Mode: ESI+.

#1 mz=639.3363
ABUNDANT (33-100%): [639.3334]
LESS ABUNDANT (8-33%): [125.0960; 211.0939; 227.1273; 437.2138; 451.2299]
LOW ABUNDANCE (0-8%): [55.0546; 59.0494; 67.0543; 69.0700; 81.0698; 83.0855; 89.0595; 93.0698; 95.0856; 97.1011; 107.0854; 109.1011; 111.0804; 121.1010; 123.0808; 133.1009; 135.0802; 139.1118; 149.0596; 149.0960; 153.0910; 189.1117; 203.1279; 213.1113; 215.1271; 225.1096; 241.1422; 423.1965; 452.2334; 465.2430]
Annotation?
Tentative composition C31H52NaO12+. It comes off at 6.0 min.
Fragment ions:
  55.0546: C4H7+
  59.0494: C3H7O+
  67.0543: C5H7+
  69.0700: C5H9+
  81.0698: C6H9+
  83.0855: C6H11+
  89.0595: C4H9O2+
  93.0698: C7H9+
  95.0856: C7H11+
  97.1011: C7H13+
  107.0854: C8H11+
  109.1011: C8H13+
  111.0804: C7H11O+
  121.1010: C9H13+
  123.0808: C8H11O+
  125.0960: C8H13O+
  133.1009: C10H13+
  135.0802: C9H11O+
  139.1118: C9H15O+
  149.0596: C9H9O2+
  149.0960: C10H13O+
  153.0910: C9H13O2+
  189.1117: C9H17O4+
  203.1279: C10H19O4+
  211.0939: C9H16NaO4+
  213.1113: C11H17O4+
  215.1271: C11H19O4+
  225.1096: C10H18NaO4+
  227.1273: C12H19O4+
  241.1422: C13H21O4+
  437.2138: C21H34NaO8+
  451.2299: C22H36NaO8+
  639.3334: precursor

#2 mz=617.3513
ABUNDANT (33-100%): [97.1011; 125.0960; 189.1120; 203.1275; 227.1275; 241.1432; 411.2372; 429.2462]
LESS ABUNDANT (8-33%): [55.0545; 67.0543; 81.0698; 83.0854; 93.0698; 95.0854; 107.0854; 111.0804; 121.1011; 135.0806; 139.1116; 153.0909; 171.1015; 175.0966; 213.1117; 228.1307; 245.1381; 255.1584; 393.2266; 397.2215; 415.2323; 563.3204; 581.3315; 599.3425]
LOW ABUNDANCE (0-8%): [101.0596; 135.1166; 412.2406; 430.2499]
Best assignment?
Tentative composition C31H53O12+. It comes off at 6.0 min.
Fragment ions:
  55.0545: C4H7+
  67.0543: C5H7+
  81.0698: C6H9+
  83.0854: C6H11+
  93.0698: C7H9+
  95.0854: C7H11+
  97.1011: C7H13+
  101.0596: C5H9O2+
  107.0854: C8H11+
  111.0804: C7H11O+
  121.1011: C9H13+
  125.0960: C8H13O+
  135.0806: C9H11O+
  135.1166: C10H15+
  139.1116: C9H15O+
  153.0909: C9H13O2+
  171.1015: C9H15O3+
  175.0966: C8H15O4+
  189.1120: C9H17O4+
  203.1275: C10H19O4+
  213.1117: C11H17O4+
  227.1275: C12H19O4+
  241.1432: C13H21O4+
  245.1381: C12H21O5+
  255.1584: C14H23O4+
  393.2266: C22H33O6+
  397.2215: C21H33O7+
  411.2372: C22H35O7+
  415.2323: C21H35O8+
  563.3204: C31H47O9+ (3 H2O lost)
  581.3315: C31H49O10+ (2 H2O lost)
  599.3425: C31H51O11+ (H2O lost)

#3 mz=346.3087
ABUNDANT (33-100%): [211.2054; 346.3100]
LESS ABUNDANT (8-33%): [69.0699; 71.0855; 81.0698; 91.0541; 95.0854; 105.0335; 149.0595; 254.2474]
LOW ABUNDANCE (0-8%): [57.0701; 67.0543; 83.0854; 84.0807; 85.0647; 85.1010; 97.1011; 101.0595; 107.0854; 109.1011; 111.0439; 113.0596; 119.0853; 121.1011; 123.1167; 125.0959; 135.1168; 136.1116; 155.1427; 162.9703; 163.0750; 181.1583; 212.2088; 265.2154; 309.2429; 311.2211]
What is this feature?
Likely formula C23H40NO ([M]+, ion C23H40NO+). Estimated probability 0.74. It comes off at 6.0 min.
Fragment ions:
  57.0701: C4H9+
  67.0543: C5H7+
  69.0699: C5H9+
  71.0855: C5H11+
  81.0698: C6H9+
  83.0854: C6H11+
  84.0807: C5H10N+
  85.0647: C5H9O+
  85.1010: C6H13+
  91.0541: C7H7+
  95.0854: C7H11+
  97.1011: C7H13+
  105.0335: C7H5O+
  107.0854: C8H11+
  109.1011: C8H13+
  119.0853: C9H11+
  121.1011: C9H13+
  123.1167: C9H15+
  125.0959: C8H13O+
  135.1168: C10H15+
  155.1427: C10H19O+
  211.2054: C14H27O+
  254.2474: C16H32NO+ (C7H8 lost)
  346.3100: precursor
Possible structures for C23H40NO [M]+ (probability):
  CCCCCCCCCC(=O)CCCC[N+](C)(C)Cc1ccccc1 (in silico) (0.19)
  other (0.81)

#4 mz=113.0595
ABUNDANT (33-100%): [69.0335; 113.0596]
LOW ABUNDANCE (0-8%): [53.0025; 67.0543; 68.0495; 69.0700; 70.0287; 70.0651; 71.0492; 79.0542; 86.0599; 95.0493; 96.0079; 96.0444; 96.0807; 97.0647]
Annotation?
Tentatively (Hydroxyethyl)methacrylate, C=C(C)C(=O)OCCO (C6H10O3, [M+H-H2O]+). Estimated probability 0.67. It comes off at 6.0 min.
Fragment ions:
  67.0543: C5H7+ (CH2O2 lost)
  69.0335: C4H5O+ (C2H4O lost)
  69.0700: C5H9+ (CO2 lost)
  113.0596: precursor
Possible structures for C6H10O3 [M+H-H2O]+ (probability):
  (Hydroxyethyl)methacrylate, C=C(C)C(=O)OCCO (0.67)
  other (0.33)

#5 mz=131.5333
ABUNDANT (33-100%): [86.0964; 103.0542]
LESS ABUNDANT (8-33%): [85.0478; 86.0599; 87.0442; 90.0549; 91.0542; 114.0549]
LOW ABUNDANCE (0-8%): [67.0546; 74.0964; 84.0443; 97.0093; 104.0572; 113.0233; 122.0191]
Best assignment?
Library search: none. No confident formula. It comes off at 6.0 min.

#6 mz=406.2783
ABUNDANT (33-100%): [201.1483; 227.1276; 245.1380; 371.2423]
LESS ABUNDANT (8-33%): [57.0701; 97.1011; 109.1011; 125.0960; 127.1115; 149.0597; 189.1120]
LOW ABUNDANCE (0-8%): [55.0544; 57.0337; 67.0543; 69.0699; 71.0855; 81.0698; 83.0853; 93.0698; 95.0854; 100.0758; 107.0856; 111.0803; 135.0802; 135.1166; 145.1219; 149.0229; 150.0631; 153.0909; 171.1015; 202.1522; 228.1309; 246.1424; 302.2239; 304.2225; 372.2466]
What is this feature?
Tentative composition C20H40NO7+. It comes off at 6.0 min.
Fragment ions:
  55.0544: C4H7+
  57.0337: C3H5O+
  57.0701: C4H9+
  67.0543: C5H7+
  69.0699: C5H9+
  81.0698: C6H9+
  83.0853: C6H11+
  95.0854: C7H11+
  97.1011: C7H13+
  107.0856: C8H11+
  109.1011: C8H13+
  125.0960: C8H13O+
  127.1115: C8H15O+
  145.1219: C8H17O2+
  149.0597: C9H9O2+
  171.1015: C9H15O3+
  189.1120: C9H17O4+
  201.1483: C11H21O3+
  245.1380: C12H21O5+
  371.2423: C20H35O6+ (H2O + NH3 lost)

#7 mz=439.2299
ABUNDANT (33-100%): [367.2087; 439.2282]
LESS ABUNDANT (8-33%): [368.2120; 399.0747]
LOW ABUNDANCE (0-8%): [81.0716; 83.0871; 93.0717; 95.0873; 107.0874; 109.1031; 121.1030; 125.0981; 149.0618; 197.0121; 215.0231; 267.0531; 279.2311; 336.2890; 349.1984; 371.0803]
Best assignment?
Likely formula C21H36O8 ([M+Na]+, ion C21H36NaO8+). This ion alone may not settle the call. Estimated probability 0.85. It comes off at 6.0 min.
Fragment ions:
  349.1984: C18H30NaO5+ (C3H6O3 lost)
  367.2087: C18H32NaO6+ (C3H4O2 lost)
  439.2282: precursor

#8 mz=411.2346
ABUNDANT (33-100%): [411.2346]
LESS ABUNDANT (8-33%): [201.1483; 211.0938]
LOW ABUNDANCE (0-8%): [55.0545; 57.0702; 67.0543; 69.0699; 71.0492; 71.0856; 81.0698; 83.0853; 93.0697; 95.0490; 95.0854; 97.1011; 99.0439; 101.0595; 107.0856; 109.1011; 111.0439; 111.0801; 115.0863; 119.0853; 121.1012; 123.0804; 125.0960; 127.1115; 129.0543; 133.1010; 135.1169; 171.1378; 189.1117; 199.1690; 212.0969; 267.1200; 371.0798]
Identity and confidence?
Tentative composition C20H36NaO7+. It comes off at 6.0 min.
Fragment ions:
  55.0545: C4H7+
  57.0702: C4H9+
  67.0543: C5H7+
  69.0699: C5H9+
  71.0492: C4H7O+
  71.0856: C5H11+
  81.0698: C6H9+
  83.0853: C6H11+
  93.0697: C7H9+
  95.0490: C6H7O+
  95.0854: C7H11+
  97.1011: C7H13+
  99.0439: C5H7O2+
  101.0595: C5H9O2+
  107.0856: C8H11+
  109.1011: C8H13+
  111.0439: C6H7O2+
  111.0801: C7H11O+
  119.0853: C9H11+
  121.1012: C9H13+
  123.0804: C8H11O+
  125.0960: C8H13O+
  127.1115: C8H15O+
  129.0543: C6H9O3+
  133.1010: C10H13+
  135.1169: C10H15+
  171.1378: C10H19O2+
  189.1117: C9H17O4+
  199.1690: C12H23O2+
  201.1483: C11H21O3+
  211.0938: C9H16NaO4+
  267.1200: C12H20NaO5+
  411.2346: precursor

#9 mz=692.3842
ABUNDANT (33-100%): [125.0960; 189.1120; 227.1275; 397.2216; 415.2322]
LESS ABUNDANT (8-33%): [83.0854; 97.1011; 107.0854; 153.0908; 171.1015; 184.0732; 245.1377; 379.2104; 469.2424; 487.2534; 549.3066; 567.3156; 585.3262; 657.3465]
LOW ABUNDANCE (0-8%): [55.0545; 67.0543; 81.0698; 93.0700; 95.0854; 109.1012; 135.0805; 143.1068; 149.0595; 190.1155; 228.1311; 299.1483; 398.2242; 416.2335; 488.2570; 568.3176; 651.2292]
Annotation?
Likely formula C33H54O14 ([M+NH4]+, ion C33H58NO14+). Estimated probability 0.77. It comes off at 6.0 min.
Fragment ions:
  55.0545: C4H7+
  67.0543: C5H7+
  81.0698: C6H9+
  83.0854: C6H11+
  93.0700: C7H9+
  97.1011: C7H13+
  107.0854: C8H11+
  109.1012: C8H13+
  125.0960: C8H13O+
  135.0805: C9H11O+
  143.1068: C8H15O2+
  149.0595: C9H9O2+
  153.0908: C9H13O2+
  171.1015: C9H15O3+
  184.0732: C9H12O4+•
  189.1120: C9H17O4+
  227.1275: C12H19O4+
  245.1377: C12H21O5+
  299.1483: C15H23O6+
  379.2104: C21H31O6+
  397.2216: C21H33O7+
  415.2322: C21H35O8+
  469.2424: C24H37O9+
  487.2534: C24H39O10+
  549.3066: C30H45O9+
  567.3156: C30H47O10+
  585.3262: C30H49O11+
  657.3465: C33H53O13+ (H2O + NH3 lost)

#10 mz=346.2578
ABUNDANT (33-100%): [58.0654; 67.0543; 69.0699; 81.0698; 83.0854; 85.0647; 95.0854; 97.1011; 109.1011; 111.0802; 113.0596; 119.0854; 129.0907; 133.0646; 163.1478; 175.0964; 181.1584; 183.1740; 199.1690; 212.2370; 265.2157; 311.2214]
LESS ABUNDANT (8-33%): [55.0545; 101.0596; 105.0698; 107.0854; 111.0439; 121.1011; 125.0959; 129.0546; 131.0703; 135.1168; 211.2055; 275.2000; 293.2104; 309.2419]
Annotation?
Tentative composition C18H36NO5+. This scan alone may not settle the call. Estimated probability 0.69. It comes off at 6.1 min.
Fragment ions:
  55.0545: C4H7+
  58.0654: C3H8N+
  67.0543: C5H7+
  69.0699: C5H9+
  81.0698: C6H9+
  83.0854: C6H11+
  85.0647: C5H9O+
  95.0854: C7H11+
  97.1011: C7H13+
  101.0596: C5H9O2+
  105.0698: C8H9+
  107.0854: C8H11+
  109.1011: C8H13+
  111.0439: C6H7O2+
  111.0802: C7H11O+
  113.0596: C6H9O2+
  119.0854: C9H11+
  121.1011: C9H13+
  125.0959: C8H13O+
  129.0546: C6H9O3+
  129.0907: C7H13O2+
  131.0703: C6H11O3+
  133.0646: C9H9O+
  135.1168: C10H15+
  163.1478: C12H19+
  175.0964: C8H15O4+
  181.1584: C12H21O+
  183.1740: C12H23O+
  199.1690: C12H23O2+
  211.2055: C14H27O+
  212.2370: C14H30N+
  265.2157: C17H29O2+ (CH7NO3 lost)
  275.2000: C18H27O2+ (H9NO3 lost)
  293.2104: C18H29O3+ (2 H2O + NH3 lost)
  311.2214: C18H31O4+ (H2O + NH3 lost)

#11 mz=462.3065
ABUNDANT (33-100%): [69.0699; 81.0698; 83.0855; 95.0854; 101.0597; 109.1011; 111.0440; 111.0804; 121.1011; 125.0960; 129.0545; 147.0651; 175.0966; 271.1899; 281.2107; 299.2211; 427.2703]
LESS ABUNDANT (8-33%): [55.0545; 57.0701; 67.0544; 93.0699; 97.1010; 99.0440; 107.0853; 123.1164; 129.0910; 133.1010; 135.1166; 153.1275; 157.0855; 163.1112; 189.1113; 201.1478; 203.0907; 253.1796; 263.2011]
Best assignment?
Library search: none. Candidate ion formulas, none certain: C23H44NO8+ 0.39. Mass differences fit H2O + NH3 to 427.2703. Low-mass fragments fit 163.1112 C11H15O+, 157.0855 C8H13O3+, 153.1275 C10H17O+, 147.0651 C6H11O4+, 135.1166 C10H15+, 133.1010 C10H13+, 129.0910 C7H13O2+, 129.0545 C6H9O3+, 125.0960 C8H13O+, 123.1164 C9H15+, 121.1011 C9H13+, 111.0804 C7H11O+, 111.0440 C6H7O2+, 109.1011 C8H13+, 107.0853 C8H11+, 101.0597 C5H9O2+, 99.0440 C5H7O2+, 97.1010 C7H13+, 95.0854 C7H11+, 93.0699 C7H9+, 83.0855 C6H11+, 81.0698 C6H9+, 69.0699 C5H9+, 67.0544 C5H7+, 57.0701 C4H9+, 55.0545 C4H7+. It comes off at 6.1 min.

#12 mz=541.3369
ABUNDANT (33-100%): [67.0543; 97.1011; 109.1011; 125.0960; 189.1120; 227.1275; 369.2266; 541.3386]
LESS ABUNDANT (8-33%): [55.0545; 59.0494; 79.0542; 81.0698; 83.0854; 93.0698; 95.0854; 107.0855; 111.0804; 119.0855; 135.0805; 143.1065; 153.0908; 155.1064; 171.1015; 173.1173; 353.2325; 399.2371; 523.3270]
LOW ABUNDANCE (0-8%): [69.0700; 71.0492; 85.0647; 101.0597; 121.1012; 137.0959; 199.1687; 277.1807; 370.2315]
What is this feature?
Tentative composition C29H49O9+. This scan alone may not settle the call. Estimated probability 0.76. It comes off at 6.1 min.
Fragment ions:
  55.0545: C4H7+
  59.0494: C3H7O+
  67.0543: C5H7+
  69.0700: C5H9+
  71.0492: C4H7O+
  79.0542: C6H7+
  81.0698: C6H9+
  83.0854: C6H11+
  85.0647: C5H9O+
  93.0698: C7H9+
  95.0854: C7H11+
  97.1011: C7H13+
  101.0597: C5H9O2+
  107.0855: C8H11+
  109.1011: C8H13+
  111.0804: C7H11O+
  119.0855: C9H11+
  121.1012: C9H13+
  125.0960: C8H13O+
  135.0805: C9H11O+
  137.0959: C9H13O+
  143.1065: C8H15O2+
  153.0908: C9H13O2+
  155.1064: C9H15O2+
  171.1015: C9H15O3+
  173.1173: C9H17O3+
  189.1120: C9H17O4+
  199.1687: C12H23O2+
  227.1275: C12H19O4+
  353.2325: C20H33O5+
  369.2266: C20H33O6+
  399.2371: C21H35O7+
  523.3270: C29H47O8+ (H2O lost)
  541.3386: precursor

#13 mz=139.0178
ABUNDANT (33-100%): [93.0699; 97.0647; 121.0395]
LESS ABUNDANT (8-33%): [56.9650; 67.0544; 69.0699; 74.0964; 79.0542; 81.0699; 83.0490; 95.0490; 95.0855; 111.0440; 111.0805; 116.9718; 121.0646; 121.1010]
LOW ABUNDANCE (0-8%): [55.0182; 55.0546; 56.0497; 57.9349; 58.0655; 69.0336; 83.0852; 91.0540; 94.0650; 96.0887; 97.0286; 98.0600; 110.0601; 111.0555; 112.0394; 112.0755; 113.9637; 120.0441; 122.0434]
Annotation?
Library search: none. No confident formula. It comes off at 6.1 min.

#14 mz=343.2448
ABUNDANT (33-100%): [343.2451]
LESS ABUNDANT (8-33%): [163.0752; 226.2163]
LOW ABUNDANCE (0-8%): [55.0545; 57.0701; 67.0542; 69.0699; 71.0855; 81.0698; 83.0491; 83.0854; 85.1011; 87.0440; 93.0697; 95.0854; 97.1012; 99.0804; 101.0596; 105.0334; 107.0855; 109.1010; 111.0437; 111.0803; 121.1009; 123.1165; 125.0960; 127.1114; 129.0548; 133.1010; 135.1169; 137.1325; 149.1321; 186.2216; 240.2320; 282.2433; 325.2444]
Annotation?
Likely formula C17H36O5 ([M+Na]+, ion C17H36NaO5+). Likely class: Organooxygen compounds. This ion alone may not settle the call. Estimated probability 0.91. It comes off at 6.1 min.
Fragment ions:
  55.0545: C4H7+
  57.0701: C4H9+
  67.0542: C5H7+
  69.0699: C5H9+
  71.0855: C5H11+
  81.0698: C6H9+
  83.0491: C5H7O+
  83.0854: C6H11+
  85.1011: C6H13+
  87.0440: C4H7O2+
  93.0697: C7H9+
  95.0854: C7H11+
  97.1012: C7H13+
  99.0804: C6H11O+
  101.0596: C5H9O2+
  107.0855: C8H11+
  109.1010: C8H13+
  111.0437: C6H7O2+
  111.0803: C7H11O+
  121.1009: C9H13+
  123.1165: C9H15+
  125.0960: C8H13O+
  127.1114: C8H15O+
  129.0548: C6H9O3+
  133.1010: C10H13+
  135.1169: C10H15+
  137.1325: C10H17+
  149.1321: C11H17+
  343.2451: precursor

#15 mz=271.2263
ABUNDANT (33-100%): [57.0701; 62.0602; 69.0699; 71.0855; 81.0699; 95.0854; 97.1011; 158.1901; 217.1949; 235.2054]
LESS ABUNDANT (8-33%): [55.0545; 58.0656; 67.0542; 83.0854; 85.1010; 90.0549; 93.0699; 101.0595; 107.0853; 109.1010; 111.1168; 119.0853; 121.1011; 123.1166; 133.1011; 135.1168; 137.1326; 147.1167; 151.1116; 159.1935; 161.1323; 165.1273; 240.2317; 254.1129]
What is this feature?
Ion formula C16H31O3+; adduct and structure open. Estimated probability 0.91. It comes off at 6.1 min.
Fragment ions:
  55.0545: C4H7+
  57.0701: C4H9+
  67.0542: C5H7+
  69.0699: C5H9+
  71.0855: C5H11+
  81.0699: C6H9+
  83.0854: C6H11+
  85.1010: C6H13+
  93.0699: C7H9+
  95.0854: C7H11+
  97.1011: C7H13+
  101.0595: C5H9O2+
  107.0853: C8H11+
  109.1010: C8H13+
  111.1168: C8H15+
  119.0853: C9H11+
  121.1011: C9H13+
  123.1166: C9H15+
  133.1011: C10H13+
  135.1168: C10H15+
  137.1326: C10H17+
  147.1167: C11H15+
  217.1949: C16H25+ (3 H2O lost)
  235.2054: C16H27O+ (2 H2O lost)

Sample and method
Source given for the study: built environment
Mass spectrometer: Q Exactive
Method: C18 positive ESI Q Exactive Plus
Extract: 50% ethanol
Surface location: door_handle_lab
Setting: research building
Material: metal surface swab
Study: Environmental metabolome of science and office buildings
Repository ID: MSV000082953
